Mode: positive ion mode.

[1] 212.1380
80.028 8
88.076 5 C4H10NO+ (loss of C6H8N2O)
99.045 5 C5H7O2+ (loss of C5H11N3)
101.058 8
115.123 7 C6H15N2+ (loss of C4H3NO2)
125.985 11
129.056 10
130.090 7
131.974 11
132.014 7
132.100 10 C6H14NO2+ (loss of C4H4N2)
133.106 5
134.109 8
137.108 7 C8H13N2+ (loss of C2H5NO2)
143.989 3
146.057 6
155.107 7 C9H15O2+ (loss of CH3N3)
162.011 11
164.087 6
164.998 8
166.071 7
167.117 17 C9H15N2O+ (loss of CH3NO)
168.169 10
182.993 5
186.074 8
187.002 6
188.073 9
195.111 100 C10H15N2O2+ (loss of NH3)
196.115 18
197.094 5
197.121 4
198.120 9
212.137 33 C10H18N3O2+ precursor
-> Ion formula C10H18N3O2+; adduct and structure open. A better scan would help confirm this. tR 0.7 min.
Chance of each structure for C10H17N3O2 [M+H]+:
- NCCCC1NC(=O)C2CCCN2C1=O 0.25
- something else 0.75

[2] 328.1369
83.086 10 C6H11+
100.084 13
109.099 16 C8H13+
120.080 84 C8H10N+
129.096 10
135.117 16 C10H15+ (loss of C5H7NO7)
146.058 15 C9H8NO+ (loss of C6H14O6)
161.065 12
165.983 9
166.082 50
174.085 11
181.155 10
186.090 9 C12H12NO+ (loss of C3H10O6)
204.102 12 C12H14NO2+ (loss of C3H8O5)
207.069 9
229.124 10
236.095 12
245.228 10
248.087 9
250.095 10
255.026 9
263.227 14
264.124 31 C14H18NO4+ (loss of CH2O2 + H2O)
265.251 12
267.049 10
272.083 12
285.939 9
292.114 30 C15H18NO5+ (loss of 2 H2O)
293.110 14
309.276 21
310.125 100 C15H20NO6+ (loss of H2O)
310.275 17
311.128 14
312.294 18
322.191 13
328.136 25 C15H22NO7+ precursor
-> Ion C15H22NO7+, likely [M+H]+ of C15H21NO7; structure open. tR 1.0 min.

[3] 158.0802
84.084 14
86.096 10 C5H12N+ (loss of C2O3)
93.070 5
94.010 9
95.048 6 C6H7O+ (loss of CH5NO2)
97.008 5
98.972 13
100.073 14 C5H10NO+ (loss of C2H2O2)
103.072 8
112.076 81 C6H10NO+ (loss of CH2O2)
115.967 8
116.069 10 C5H10NO2+ (loss of C2H2O)
116.987 8
117.050 8
130.084 14 C6H12NO2+ (loss of CO)
135.021 7
137.050 10
142.122 6
143.119 7
152.806 9
153.067 5
158.080 100 C7H12NO3+ precursor
-> Ion formula C7H12NO3+; adduct and structure open. tR 1.6 min.
Chance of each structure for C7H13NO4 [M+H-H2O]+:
- 2-aminoheptanedioic acid, NC(CCCCC(=O)O)C(=O)O 0.30
- something else 0.70

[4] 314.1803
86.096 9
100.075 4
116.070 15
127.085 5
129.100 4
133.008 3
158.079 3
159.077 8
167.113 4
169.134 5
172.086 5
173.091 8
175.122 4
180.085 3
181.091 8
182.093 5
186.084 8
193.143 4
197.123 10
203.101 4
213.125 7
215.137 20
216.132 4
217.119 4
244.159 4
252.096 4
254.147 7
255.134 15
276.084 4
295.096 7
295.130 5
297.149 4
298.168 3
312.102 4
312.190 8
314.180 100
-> Low-mass fragments fit 116.070 C5H10NO2+, 86.096 C5H12N+. Formula: undetermined. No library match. tR 1.7 min.

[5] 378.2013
86.096 7 C5H12N+
100.075 13 C5H10NO+
116.070 54 C5H10NO2+
119.050 7 C8H7O+
120.081 17 C8H10N+
121.066 5 C8H9O+
136.075 100 C8H10NO+
137.080 7
147.044 5 C9H7O2+
147.113 7 C6H15N2O2+
150.056 5 C8H8NO2+
153.053 5 C8H9O3+
155.075 5
167.082 9 C8H11N2O2+
173.094 5 C12H13O+
182.083 7
201.121 9 C9H17N2O3+ (loss of C10H11NO2)
217.128 10
218.115 7 C13H16NO2+ (loss of C6H12N2O3)
229.114 15
235.141 10
245.090 5 C13H13N2O3+ (loss of C6H15NO2)
246.075 5 C13H12NO4+ (loss of C6H16N2O)
246.111 16 C14H16NO3+ (loss of C5H12N2O2)
247.110 12 C18H15O+ (loss of CH13N3O4)
261.123 9 C14H17N2O3+ (loss of C5H11NO2)
262.103 12 C14H16NO4+ (loss of C5H12N2O)
263.136 62 C14H19N2O3+ (loss of C5H9NO2)
264.144 18
279.134 26 C14H19N2O4+ (loss of C5H9NO)
280.132 12 C18H18NO2+ (loss of CH10N2O3)
294.148 6
360.140 5
361.174 7 C19H25N2O5+ (loss of NH3)
376.167 11
378.199 78 C19H28N3O5+ precursor
-> Tentatively Val-Tyr-Pro, CC(C)C(N)C(=O)NC(Cc1ccc(O)cc1)C(=O)N1CCCC1C(=O)O or a related isomer (C19H27N3O5, [M+H]+). tR 1.9 min.
Chance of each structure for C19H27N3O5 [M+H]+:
- Val-Tyr-Pro, CC(C)C(N)C(=O)NC(Cc1ccc(O)cc1)C(=O)N1CCCC1C(=O)O 0.13
- NCCCCC(=O)NC(Cc1ccc(O)cc1)C(=O)N1CCCC1C(=O)O (in silico) 0.11
- Tyr-Val-Pro, CC(C)C(NC(=O)C(N)Cc1ccc(O)cc1)C(=O)N1CCCC1C(=O)O 0.07
- something else 0.69

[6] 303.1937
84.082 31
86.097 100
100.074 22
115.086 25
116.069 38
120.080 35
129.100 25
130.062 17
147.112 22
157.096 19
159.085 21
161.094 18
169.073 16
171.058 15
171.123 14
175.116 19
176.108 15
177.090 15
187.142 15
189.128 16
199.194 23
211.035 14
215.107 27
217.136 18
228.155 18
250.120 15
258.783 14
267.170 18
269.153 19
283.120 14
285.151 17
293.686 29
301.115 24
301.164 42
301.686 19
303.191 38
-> Low-mass fragments fit 115.086 C5H11N2O+, 86.097 C5H12N+, 84.082 C5H10N+. Formula: undetermined. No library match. tR 2.0 min.

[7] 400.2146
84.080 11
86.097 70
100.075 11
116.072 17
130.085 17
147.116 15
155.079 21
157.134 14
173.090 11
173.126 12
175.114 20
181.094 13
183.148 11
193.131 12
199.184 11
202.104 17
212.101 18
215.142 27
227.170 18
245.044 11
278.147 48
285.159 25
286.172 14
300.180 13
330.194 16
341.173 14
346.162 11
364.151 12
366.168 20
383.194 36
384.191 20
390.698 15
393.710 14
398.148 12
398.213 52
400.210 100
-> Low-mass fragments fit 116.072 C5H10NO2+, 86.097 C5H12N+, 84.080 C5H10N+. Formula: undetermined. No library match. tR 2.1 min.

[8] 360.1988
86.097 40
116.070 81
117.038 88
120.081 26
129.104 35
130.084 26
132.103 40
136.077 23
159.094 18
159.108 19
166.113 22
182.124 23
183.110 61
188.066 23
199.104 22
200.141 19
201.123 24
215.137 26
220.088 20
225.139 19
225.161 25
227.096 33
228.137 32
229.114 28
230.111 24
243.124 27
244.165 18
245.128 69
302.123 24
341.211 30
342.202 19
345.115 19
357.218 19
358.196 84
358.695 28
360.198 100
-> Low-mass fragments fit 116.070 C5H10NO2+, 86.097 C5H12N+. Formula: undetermined. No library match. tR 2.1 min.

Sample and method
Sample origin: Mus musculus
Instrument: maXis
Preparation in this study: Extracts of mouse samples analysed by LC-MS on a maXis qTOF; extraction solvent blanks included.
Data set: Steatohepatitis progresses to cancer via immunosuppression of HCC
Keywords: HCC, NAFLD, NASH
